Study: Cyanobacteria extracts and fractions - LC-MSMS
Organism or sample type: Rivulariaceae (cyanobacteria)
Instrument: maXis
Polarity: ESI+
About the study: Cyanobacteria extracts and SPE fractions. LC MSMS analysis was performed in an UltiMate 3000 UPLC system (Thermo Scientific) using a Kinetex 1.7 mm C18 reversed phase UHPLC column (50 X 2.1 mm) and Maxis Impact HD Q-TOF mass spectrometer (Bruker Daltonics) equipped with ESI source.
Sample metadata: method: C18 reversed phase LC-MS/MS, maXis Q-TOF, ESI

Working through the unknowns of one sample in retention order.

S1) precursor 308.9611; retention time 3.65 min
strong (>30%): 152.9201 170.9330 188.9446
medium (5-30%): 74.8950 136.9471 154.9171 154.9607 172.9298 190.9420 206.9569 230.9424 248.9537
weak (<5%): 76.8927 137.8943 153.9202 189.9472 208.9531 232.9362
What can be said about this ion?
Likely inorganic or metal-containing ion.

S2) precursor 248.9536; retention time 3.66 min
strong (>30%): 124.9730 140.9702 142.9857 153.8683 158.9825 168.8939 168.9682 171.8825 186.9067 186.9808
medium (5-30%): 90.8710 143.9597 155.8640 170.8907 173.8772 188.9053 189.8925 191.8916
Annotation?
Likely inorganic or metal-containing ion.

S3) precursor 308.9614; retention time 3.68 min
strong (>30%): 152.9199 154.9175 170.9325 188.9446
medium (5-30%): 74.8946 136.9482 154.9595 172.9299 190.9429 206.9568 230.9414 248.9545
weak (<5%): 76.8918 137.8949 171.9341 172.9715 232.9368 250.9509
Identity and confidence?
Likely inorganic or metal-containing ion.

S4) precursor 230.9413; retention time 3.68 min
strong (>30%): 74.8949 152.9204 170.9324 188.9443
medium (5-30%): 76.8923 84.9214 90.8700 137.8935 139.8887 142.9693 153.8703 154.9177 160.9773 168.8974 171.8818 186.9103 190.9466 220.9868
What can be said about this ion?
Likely inorganic or metal-containing ion.

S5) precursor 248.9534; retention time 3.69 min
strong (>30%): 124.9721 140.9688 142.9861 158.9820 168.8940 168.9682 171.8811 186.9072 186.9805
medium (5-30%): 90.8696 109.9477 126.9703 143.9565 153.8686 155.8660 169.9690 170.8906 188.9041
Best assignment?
Likely inorganic or metal-containing ion.

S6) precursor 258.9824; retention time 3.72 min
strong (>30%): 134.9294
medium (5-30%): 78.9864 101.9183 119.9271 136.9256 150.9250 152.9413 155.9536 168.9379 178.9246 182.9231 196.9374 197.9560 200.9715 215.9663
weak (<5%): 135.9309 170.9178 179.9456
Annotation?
Likely inorganic or metal-containing ion.

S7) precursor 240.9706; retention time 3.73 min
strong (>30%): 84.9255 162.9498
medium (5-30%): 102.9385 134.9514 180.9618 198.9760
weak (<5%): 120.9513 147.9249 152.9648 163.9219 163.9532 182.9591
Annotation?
Likely inorganic or metal-containing ion.

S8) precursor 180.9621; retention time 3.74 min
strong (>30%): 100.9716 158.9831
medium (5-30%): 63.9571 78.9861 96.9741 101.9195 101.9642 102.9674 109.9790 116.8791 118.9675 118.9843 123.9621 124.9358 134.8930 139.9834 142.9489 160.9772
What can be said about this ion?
Likely inorganic or metal-containing ion.

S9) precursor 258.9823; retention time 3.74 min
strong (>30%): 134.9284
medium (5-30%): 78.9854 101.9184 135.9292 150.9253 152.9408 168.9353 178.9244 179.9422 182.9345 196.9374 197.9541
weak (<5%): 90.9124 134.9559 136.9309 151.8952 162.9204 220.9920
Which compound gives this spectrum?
Likely inorganic or metal-containing ion.

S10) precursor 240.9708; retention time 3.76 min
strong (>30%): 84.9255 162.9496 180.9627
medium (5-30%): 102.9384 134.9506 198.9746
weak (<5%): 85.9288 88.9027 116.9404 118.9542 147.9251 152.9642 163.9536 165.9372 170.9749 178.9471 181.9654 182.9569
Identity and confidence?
Likely inorganic or metal-containing ion.

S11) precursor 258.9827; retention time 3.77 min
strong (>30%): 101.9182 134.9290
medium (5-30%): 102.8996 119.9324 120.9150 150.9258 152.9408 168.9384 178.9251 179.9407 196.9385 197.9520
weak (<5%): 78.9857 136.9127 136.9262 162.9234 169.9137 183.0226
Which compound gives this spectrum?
Likely inorganic or metal-containing ion.

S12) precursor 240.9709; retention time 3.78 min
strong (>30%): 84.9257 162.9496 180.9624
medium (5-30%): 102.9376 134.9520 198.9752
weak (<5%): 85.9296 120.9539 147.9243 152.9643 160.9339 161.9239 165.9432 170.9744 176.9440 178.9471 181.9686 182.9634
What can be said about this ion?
Likely inorganic or metal-containing ion.

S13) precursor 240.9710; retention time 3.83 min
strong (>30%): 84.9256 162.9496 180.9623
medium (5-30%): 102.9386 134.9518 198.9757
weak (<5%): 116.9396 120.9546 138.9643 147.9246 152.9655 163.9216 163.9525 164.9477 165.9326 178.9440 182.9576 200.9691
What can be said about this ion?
Likely inorganic or metal-containing ion.

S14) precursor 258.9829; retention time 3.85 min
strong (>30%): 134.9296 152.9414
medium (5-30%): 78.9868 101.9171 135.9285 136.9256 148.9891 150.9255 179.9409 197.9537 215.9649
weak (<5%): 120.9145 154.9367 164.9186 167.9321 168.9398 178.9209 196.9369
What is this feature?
Likely inorganic or metal-containing ion.

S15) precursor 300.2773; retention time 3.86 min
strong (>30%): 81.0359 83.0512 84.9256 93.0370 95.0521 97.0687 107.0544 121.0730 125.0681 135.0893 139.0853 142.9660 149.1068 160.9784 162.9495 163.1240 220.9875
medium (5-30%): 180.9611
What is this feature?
Formula: undetermined. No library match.
